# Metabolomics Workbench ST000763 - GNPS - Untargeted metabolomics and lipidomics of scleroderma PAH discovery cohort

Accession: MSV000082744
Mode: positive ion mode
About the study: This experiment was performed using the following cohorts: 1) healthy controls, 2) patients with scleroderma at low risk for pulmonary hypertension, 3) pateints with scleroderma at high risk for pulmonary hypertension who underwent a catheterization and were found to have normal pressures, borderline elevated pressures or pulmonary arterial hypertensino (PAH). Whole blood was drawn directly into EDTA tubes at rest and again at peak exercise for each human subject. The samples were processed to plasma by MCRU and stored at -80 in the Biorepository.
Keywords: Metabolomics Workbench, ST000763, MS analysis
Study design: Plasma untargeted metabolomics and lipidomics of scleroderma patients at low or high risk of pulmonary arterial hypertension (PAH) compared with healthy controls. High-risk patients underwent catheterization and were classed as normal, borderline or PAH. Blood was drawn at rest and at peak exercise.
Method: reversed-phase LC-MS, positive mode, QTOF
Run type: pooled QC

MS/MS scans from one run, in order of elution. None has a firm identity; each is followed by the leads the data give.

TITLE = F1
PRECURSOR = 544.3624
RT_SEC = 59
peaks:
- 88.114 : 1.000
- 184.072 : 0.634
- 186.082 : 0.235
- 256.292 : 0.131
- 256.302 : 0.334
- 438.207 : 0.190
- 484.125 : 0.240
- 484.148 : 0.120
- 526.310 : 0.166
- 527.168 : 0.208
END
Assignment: No annotation.

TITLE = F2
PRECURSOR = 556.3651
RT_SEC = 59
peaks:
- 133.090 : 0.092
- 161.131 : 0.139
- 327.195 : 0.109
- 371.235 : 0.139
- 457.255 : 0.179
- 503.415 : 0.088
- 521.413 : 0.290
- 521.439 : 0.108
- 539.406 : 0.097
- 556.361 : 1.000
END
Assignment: Unassigned.

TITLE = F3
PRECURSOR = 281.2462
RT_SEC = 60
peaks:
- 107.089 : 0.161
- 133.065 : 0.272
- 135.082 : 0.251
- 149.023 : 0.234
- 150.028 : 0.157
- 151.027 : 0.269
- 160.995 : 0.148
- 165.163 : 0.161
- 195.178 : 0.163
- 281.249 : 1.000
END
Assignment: Ion formula probably C18H33O2+.

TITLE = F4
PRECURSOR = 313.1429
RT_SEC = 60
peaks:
- 65.040 : 0.027
- 91.055 : 0.716 (C7H7+)
- 121.029 : 0.035
- 149.023 : 1.000 (C8H5O3+ (loss of C11H16O))
- 205.086 : 0.226 (C12H13O3+ (loss of C7H8O))
- 239.067 : 0.045
- 313.142 : 0.328 (C19H21O4+ precursor)
END
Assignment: Likely Benzyl butyl phthalate, CCCCOC(=O)c1ccccc1C(=O)OCc1ccccc1 or a close isomer (C19H20O4, [M+H]+). Likely class: Benzene and substituted derivatives.
Chance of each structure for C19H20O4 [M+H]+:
- Benzyl butyl phthalate, CCCCOC(=O)c1ccccc1C(=O)OCc1ccccc1 (0.45)
- not listed (0.55)

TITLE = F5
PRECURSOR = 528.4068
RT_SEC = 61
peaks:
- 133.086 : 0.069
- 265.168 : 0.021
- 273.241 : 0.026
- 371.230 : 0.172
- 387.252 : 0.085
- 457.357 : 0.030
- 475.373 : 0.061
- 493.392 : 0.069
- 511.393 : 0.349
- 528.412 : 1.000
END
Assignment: Ion formula probably C26H58NO9+. A better scan would help confirm this.

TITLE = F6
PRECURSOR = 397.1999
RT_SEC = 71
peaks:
- 101.024 : 0.034 (C4H5O3+)
- 107.086 : 0.110 (C8H11+)
- 119.086 : 0.180 (C9H11+)
- 133.065 : 0.131 (C9H9O+)
- 135.080 : 0.286 (C9H11O+)
- 149.097 : 0.044 (C10H13O+)
- 199.112 : 0.056 (C14H15O+ (loss of C10H14O4))
- 207.102 : 0.222 (C12H15O3+ (loss of C12H14O2))
- 263.128 : 0.238 (C15H19O4+ (loss of C9H10O))
- 397.202 : 1.000 (C24H29O5+ precursor)
END
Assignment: Ion formula probably C24H29O5+.
Chance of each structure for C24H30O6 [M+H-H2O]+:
- Dimethyldibenzylidene sorbitol, Cc1ccc(C2OC3COC(c4ccc(C)c(C)c4)OC3C(C(O)CO)O2)cc1C (0.10)
- Cc1cc(C)cc(C2OC3COC(c4cc(C)cc(C)c4)OC3C(C(O)CO)O2)c1 (0.03)
- not listed (0.87)

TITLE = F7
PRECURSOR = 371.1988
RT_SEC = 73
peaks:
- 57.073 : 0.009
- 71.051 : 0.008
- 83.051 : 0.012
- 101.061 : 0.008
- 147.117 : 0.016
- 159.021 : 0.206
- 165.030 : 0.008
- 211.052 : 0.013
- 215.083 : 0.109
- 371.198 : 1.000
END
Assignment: Likely metal adduct ion.

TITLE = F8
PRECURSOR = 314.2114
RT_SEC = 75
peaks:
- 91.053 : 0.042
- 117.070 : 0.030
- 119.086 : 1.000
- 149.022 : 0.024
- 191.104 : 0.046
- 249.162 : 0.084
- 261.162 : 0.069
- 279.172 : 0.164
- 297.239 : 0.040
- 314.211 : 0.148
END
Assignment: Candidate ion formulas, none certain: C20H28NO2+, score 0.56. If right, neutral C20H27NO2, [M+H]+. Under C20H28NO2+: assigned ions: 119.086 C9H11+, 91.053 C7H7+.

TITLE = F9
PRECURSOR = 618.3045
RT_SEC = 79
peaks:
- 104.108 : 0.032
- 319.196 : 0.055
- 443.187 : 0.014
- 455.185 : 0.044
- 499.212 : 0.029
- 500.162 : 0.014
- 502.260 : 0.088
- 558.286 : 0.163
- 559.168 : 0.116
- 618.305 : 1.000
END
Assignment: Neutral losses: C2H4O2 to 558.286. By mass alone: 104.108 C5H14NO+.

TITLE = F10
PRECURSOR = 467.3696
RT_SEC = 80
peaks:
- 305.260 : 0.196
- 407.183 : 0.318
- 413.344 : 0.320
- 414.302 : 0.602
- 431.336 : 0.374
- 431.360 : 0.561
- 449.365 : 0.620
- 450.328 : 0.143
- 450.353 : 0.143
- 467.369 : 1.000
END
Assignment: Not annotated.

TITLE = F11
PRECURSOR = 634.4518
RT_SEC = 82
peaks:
- 89.060 : 0.012 (C4H9O2+ (*CCOCCO))
- 133.086 : 0.027 (C6H13O3+ (*CCOCCOCCO))
- 177.110 : 0.018
- 247.207 : 0.023 (C17H27O+ (*CCOc1ccc(CCCCCCCCC)cc1))
- 291.233 : 0.047 (C19H31O2+ (*CCOCCOc1ccc(CCCCCCCCC)cc1))
- 335.257 : 0.019 (C21H35O3+ (*CCOCCOCCOc1ccc(CCCCCCCCC)cc1))
- 491.278 : 0.019
- 617.177 : 0.110
- 617.424 : 0.202 (C33H61O10+ (loss of NH3))
- 634.450 : 1.000 (C33H64NO10+ precursor)
END
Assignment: [M+NH4]+ of C33H60O10, probably Nonoxynol-9, CCCCCCCCCc1ccc(OCCOCCOCCOCCOCCOCCOCCOCCOCCO)cc1. Likely class: Phenol ethers.
Chance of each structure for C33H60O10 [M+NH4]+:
- Nonoxynol-9, CCCCCCCCCc1ccc(OCCOCCOCCOCCOCCOCCOCCOCCOCCO)cc1 (0.73)
- CCC(C)CCC(CC)c1ccc(OCCOCCOCCOCCOCCOCCOCCOCCOCCO)cc1 (0.06)
- CCC(C)CC(C)(CC)c1ccc(OCCOCCOCCOCCOCCOCCOCCOCCOCCO)cc1 (0.05)
- CCCCCCC(C)(C)c1ccc(OCCOCCOCCOCCOCCOCCOCCOCCOCCO)cc1 (0.04)
- not listed (0.12)

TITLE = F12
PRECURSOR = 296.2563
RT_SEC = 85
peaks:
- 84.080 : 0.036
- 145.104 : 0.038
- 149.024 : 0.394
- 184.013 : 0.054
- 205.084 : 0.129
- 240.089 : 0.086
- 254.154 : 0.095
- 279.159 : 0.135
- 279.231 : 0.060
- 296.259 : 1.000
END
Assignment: Ion formula probably C18H34NO2+. A better scan would help confirm this.

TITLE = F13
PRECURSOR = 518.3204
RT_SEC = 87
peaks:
- 86.099 : 0.008
- 104.108 : 0.031 (C5H14NO+)
- 146.982 : 0.077 (C2H5NaO4P+)
- 257.247 : 0.007
- 313.274 : 0.121 (C19H37O3+)
- 415.218 : 0.009
- 459.247 : 0.539 (C21H41NaO7P+ (loss of C3H9N))
- 516.673 : 0.007
- 518.321 : 1.000 (C24H50NNaO7P+ precursor)
END
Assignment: A weak lead: LPC 16:0, C24H50NO7P, [M+Na]+.

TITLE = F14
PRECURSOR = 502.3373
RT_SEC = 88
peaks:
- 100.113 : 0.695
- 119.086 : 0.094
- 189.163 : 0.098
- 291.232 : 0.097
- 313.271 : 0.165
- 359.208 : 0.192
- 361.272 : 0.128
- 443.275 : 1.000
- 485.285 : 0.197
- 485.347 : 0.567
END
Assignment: By mass alone: 119.086 C9H11+, 100.113 C6H14N+.

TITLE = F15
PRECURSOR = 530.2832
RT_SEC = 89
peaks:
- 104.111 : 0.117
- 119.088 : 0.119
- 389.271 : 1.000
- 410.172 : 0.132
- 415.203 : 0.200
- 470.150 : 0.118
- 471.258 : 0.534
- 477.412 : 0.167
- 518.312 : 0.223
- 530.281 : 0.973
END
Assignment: Unknown.

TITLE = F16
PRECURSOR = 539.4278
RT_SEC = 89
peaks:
- 343.255 : 0.102
- 379.273 : 0.088
- 391.357 : 0.097 (C26H47O2+ (loss of C6H12O4))
- 467.408 : 0.130 (C29H55O4+ (loss of C3H4O2))
- 479.283 : 0.109
- 485.398 : 0.107 (C32H53O3+ (loss of 3 H2O))
- 503.401 : 0.358
- 504.405 : 0.288
- 521.420 : 1.000 (C32H57O5+ (loss of H2O))
- 539.433 : 0.472 (C32H59O6+ precursor)
END
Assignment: Ion formula probably C32H59O6+. A better scan would help confirm this.

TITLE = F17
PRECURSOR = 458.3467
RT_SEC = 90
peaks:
- 121.066 : 0.060
- 165.089 : 0.084
- 247.206 : 0.094 (C17H27O+)
- 281.245 : 0.083
- 291.228 : 0.095
- 315.180 : 0.515 (C16H27O6+ (loss of C9H21N))
- 441.217 : 0.132
- 441.242 : 0.113
- 441.324 : 0.969 (C25H45O6+ (loss of NH3))
- 458.346 : 1.000 (C25H48NO6+ precursor)
END
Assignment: Ion formula probably C25H48NO6+. The call may need more than this one scan.
Chance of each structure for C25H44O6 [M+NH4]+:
- CCCCCCCCCc1ccc(OCCOCCOCCOCCOCCO)cc1 (0.15)
- not listed (0.85)

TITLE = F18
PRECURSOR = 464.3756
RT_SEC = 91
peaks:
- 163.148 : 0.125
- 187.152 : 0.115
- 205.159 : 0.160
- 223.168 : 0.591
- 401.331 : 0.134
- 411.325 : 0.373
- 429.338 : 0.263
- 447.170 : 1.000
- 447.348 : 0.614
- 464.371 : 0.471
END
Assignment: Ion formula probably C28H50NO4+. A better scan would help confirm this.

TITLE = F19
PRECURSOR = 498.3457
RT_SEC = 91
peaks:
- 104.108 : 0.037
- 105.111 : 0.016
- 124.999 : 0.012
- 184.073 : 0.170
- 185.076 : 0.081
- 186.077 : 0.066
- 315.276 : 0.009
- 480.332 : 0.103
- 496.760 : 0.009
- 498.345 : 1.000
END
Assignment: Composition C24H51NO7P+; not identified further. Likely class: Glycerophospholipids. The selected precursor is its M+2 isotope peak.

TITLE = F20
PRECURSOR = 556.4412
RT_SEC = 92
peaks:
- 89.061 : 0.053
- 133.086 : 0.105 (C6H13O3+)
- 177.113 : 0.069 (C8H17O4+)
- 327.200 : 0.022 (C14H31O8+)
- 371.228 : 0.449 (C16H35O9+ (loss of C12H27N))
- 498.346 : 0.101
- 503.409 : 0.037
- 521.418 : 0.128
- 539.419 : 0.117 (C28H59O9+ (loss of NH3))
- 556.441 : 1.000 (C28H62NO9+ precursor)
END
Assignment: [M+NH4]+ of C28H58O9; a weak lead is Octaethylene glycol monododecyl ether, CCCCCCCCCCCCOCCOCCOCCOCCOCCOCCOCCOCCO or something close to it. Likely class: Organooxygen compounds.
Chance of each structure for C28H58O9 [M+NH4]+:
- Octaethylene glycol monododecyl ether, CCCCCCCCCCCCOCCOCCOCCOCCOCCOCCOCCOCCO (0.60)
- CCCCCCCCCCC(C)OCCOCCOCCOCCOCCOCCOCCOCCO (in silico) (0.03)
- not listed (0.37)

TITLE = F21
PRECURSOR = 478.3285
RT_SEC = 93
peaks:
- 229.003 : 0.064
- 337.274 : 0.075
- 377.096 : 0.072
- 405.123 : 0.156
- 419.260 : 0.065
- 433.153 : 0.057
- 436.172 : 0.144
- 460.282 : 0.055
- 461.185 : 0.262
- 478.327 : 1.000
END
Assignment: Composition C24H49NO6P+; not identified further. Another ion of the same compound would help confirm this.

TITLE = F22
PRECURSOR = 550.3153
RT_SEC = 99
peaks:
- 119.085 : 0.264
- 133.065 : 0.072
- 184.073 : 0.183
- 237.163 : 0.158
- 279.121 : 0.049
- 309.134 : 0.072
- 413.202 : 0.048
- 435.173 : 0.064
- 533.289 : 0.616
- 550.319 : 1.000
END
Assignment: Neutral losses: NH3 to 533.289. By mass alone: 119.085 C9H11+. Candidate ion formulas, none certain: C28H49NNaO6S+, score 0.13.

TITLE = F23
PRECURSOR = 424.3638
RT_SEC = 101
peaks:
- 89.061 : 0.159
- 133.086 : 0.238
- 151.096 : 0.022
- 155.010 : 0.019
- 177.112 : 0.066
- 195.123 : 0.032
- 239.149 : 1.000 (C10H23O6+ (loss of C12H27N))
- 407.254 : 0.046
- 407.337 : 0.461 (C22H47O6+ (loss of NH3))
- 424.363 : 0.771 (C22H50NO6+ precursor)
END
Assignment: Likely Laureth-5, CCCCCCCCCCCCOCCOCCOCCOCCOCCO or a close isomer (C22H46O6, [M+NH4]+). Likely class: Organooxygen compounds.
Chance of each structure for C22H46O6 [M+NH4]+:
- Laureth-5, CCCCCCCCCCCCOCCOCCOCCOCCOCCO (0.78)
- CCCCCCCCCCC(C)OCCOCCOCCOCCOCCO (0.04)
- not listed (0.18)

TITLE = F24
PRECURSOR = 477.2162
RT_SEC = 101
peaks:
- 117.010 : 0.051
- 147.021 : 0.041 (C5H8O3P+)
- 159.020 : 0.016
- 165.031 : 0.149 (C5H10O4P+)
- 183.041 : 0.234
- 229.003 : 0.622 (C5H11O6P2+)
- 379.106 : 0.148 (C15H25O7P2+ (loss of C7H14))
- 417.157 : 0.042 (C19H31O6P2+ (loss of C3H8O))
- 435.169 : 1.000 (C19H33O7P2+ (loss of C3H6))
- 477.215 : 0.616 (C22H39O7P2+ precursor)
END
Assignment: Ion formula probably C22H39O7P2+. Likely class: Benzene and substituted derivatives.

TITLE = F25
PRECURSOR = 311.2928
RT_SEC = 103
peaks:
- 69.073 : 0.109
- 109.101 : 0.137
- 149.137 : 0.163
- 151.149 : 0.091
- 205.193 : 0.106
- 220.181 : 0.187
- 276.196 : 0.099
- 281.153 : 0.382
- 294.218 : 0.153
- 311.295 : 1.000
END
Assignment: Ion formula probably C20H39O2+. A better scan would help confirm this.

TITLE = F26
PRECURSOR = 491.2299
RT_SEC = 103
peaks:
- 117.009 : 0.040
- 135.021 : 0.010
- 147.020 : 0.042 (C5H8O3P+)
- 165.031 : 0.120 (C5H10O4P+)
- 183.041 : 0.184
- 229.003 : 0.396 (C5H11O6P2+)
- 379.109 : 0.122 (C15H25O7P2+ (loss of C8H16))
- 417.156 : 0.022
- 435.170 : 1.000 (C19H33O7P2+ (loss of C4H8))
- 491.234 : 0.248 (C23H41O7P2+ precursor)
END
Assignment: Ion formula probably C23H41O7P2+. Likely class: Benzene and substituted derivatives.

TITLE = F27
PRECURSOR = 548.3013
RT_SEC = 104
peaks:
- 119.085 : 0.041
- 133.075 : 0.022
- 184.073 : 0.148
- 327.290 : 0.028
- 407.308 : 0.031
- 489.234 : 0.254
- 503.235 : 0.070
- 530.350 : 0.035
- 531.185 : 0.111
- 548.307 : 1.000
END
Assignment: By mass alone: 119.085 C9H11+.

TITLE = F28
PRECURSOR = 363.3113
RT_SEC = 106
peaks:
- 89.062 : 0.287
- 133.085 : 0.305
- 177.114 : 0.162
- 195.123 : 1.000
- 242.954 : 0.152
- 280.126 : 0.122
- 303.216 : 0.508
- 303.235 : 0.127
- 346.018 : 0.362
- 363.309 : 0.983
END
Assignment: Composition C20H43O5+; not identified further. A better scan would help confirm this.

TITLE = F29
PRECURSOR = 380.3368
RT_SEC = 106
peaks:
- 89.060 : 0.186
- 107.072 : 0.019
- 133.086 : 0.180
- 151.095 : 0.040
- 177.112 : 0.059
- 195.123 : 1.000 (C8H19O5+ (loss of C12H27N))
- 251.046 : 0.012
- 320.196 : 0.053
- 363.311 : 0.712 (C20H43O5+ (loss of NH3))
- 380.337 : 0.425 (C20H46NO5+ precursor)
END
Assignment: Likely 3,6,9,12-Tetraoxatetracosan-1-ol, CCCCCCCCCCCCOCCOCCOCCOCCO or a close isomer (C20H42O5, [M+NH4]+). Likely class: Organooxygen compounds.
Chance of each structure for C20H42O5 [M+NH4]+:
- 3,6,9,12-Tetraoxatetracosan-1-ol, CCCCCCCCCCCCOCCOCCOCCOCCO (0.79)
- 2-[2-[2-[2-(3-methylundecoxy)ethoxy]ethoxy]ethoxy]ethanol, CCCCCCCCC(C)CCOCCOCCOCCOCCO (0.04)
- not listed (0.17)

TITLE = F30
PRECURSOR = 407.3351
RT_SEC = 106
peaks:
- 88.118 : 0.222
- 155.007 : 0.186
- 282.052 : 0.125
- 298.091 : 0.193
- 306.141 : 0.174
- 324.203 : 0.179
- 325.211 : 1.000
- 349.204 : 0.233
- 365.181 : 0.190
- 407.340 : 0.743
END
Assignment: Composition C22H47O6+; not identified further. A better scan would help confirm this.

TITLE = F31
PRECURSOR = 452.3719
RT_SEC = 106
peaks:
- 85.029 : 0.036 (C4H5O2+)
- 88.112 : 0.030 (C5H14N+)
- 239.145 : 0.055 (C17H19O+)
- 279.232 : 0.047 (C18H31O2+ (loss of C9H19NO2))
- 389.342 : 0.120 (C26H45O2+ (loss of CH5NO2))
- 399.325 : 0.090 (C27H43O2+ (loss of 2 H2O + NH3))
- 417.340 : 0.122 (C27H45O3+ (loss of H2O + NH3))
- 435.172 : 0.084
- 435.361 : 0.070
- 452.378 : 1.000 (C27H50NO4+ precursor)
END
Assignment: Ion formula probably C27H50NO4+.
Chance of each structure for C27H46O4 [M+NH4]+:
- CC(C)CCCC(C)C1CCC2C(CC(=O)O)C(C3(C)CCC(O)CC3=O)CCC12C (0.16)
- CC(C)CCCC(C)C1CCC2C3CC(=O)OC(C)(CCCCC(=O)O)C3CCC12C (0.09)
- CCCC1(O)CC2CC(O)CCC2(C)C2CCC3(C)C(C(C)CCC(=O)O)CCC3C21 (0.04)
- CC(CCCC(C)(C)O)C1CCC2C3C(=O)CC4C(O)C(O)CCC4(C)C3CCC12C (0.03)
- not listed (0.68)

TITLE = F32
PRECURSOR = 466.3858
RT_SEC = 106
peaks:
- 221.128 : 0.283
- 235.148 : 0.362 (C18H19+)
- 236.152 : 0.736
- 331.146 : 0.281
- 332.148 : 0.410
- 389.342 : 0.247 (C26H45O2+ (loss of C2H7NO2))
- 403.359 : 0.607 (C27H47O2+ (loss of CH5NO2))
- 413.343 : 0.640 (C28H45O2+ (loss of 2 H2O + NH3))
- 431.349 : 0.647
- 449.361 : 1.000 (C28H49O4+ (loss of NH3))
END
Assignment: Ion formula probably C28H52NO4+.
Chance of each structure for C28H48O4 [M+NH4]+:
- CC(C)CCCC(C)C1CCC2C(CC(=O)O)C(C3(C)CCC(O)CC3=O)CCC2(C)C1 (0.21)
- CC=CCC1C(CC)C=CC(CCCCCCCC(=O)O)C1CCCCCCCC(=O)O (0.03)
- not listed (0.76)

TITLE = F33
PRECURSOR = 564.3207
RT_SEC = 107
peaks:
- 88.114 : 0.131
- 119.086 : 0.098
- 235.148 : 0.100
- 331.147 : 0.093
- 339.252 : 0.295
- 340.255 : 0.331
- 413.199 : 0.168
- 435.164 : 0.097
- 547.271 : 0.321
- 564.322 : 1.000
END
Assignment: By mass alone: 119.086 C9H11+.

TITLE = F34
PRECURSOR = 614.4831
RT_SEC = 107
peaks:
- 89.061 : 0.041 (C4H9O2+)
- 133.086 : 0.103 (C6H13O3+)
- 177.112 : 0.060 (C8H17O4+)
- 221.138 : 0.019 (C10H21O5+)
- 265.164 : 0.010
- 327.201 : 0.017 (C14H31O8+)
- 371.228 : 0.020 (C16H35O9+)
- 415.253 : 0.405 (C18H39O10+ (loss of C13H29N))
- 597.454 : 0.055
- 614.481 : 1.000 (C31H68NO10+ precursor)
END
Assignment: C31H68NO10+; most likely C31H64O10 as [M+NH4]+. No structure assigned.
Chance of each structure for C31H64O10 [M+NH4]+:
- CCCCCCCCCCCCCOCCOCCOCCOCCOCCOCCOCCOCCOCCO (0.05)
- CCCCCCCC(CCCCC)OCCOCCOCCOCCOCCOCCOCCOCCOCCO (0.05)
- CCCCCCCCCCCC(C)OCCOCCOCCOCCOCCOCCOCCOCCOCCO (in silico) (0.03)
- not listed (0.87)
